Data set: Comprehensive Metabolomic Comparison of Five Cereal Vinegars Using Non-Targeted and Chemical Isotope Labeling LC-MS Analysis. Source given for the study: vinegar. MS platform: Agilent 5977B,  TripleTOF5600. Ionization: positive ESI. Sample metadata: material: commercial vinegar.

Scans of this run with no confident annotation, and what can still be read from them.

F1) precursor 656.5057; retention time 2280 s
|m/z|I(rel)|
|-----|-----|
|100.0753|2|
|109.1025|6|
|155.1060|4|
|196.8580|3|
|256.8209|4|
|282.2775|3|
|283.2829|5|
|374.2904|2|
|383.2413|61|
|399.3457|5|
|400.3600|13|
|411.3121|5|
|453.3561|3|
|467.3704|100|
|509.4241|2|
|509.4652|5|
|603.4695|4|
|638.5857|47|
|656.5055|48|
Tentative composition C37H70NO8+.
Peaks:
- m/z 656.5055 precursor
- m/z 467.3704 C28H51O5+
- m/z 411.3121 C24H43O5+
- m/z 399.3457 C24H47O4+
- m/z 383.2413 C21H35O6+
- m/z 155.1060 C9H15O2+

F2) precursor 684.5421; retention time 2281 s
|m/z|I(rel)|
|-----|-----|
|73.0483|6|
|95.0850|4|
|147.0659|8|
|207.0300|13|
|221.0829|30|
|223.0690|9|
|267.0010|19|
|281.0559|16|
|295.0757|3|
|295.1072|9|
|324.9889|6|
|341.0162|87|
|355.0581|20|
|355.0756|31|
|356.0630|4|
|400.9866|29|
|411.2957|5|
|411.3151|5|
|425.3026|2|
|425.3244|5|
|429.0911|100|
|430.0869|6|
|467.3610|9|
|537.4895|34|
Likely siloxane background ion.

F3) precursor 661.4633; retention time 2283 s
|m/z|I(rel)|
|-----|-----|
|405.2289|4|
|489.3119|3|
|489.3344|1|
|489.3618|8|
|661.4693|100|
Ion formula C37H66NaO8+; adduct and structure open. This ion alone may not settle the call.
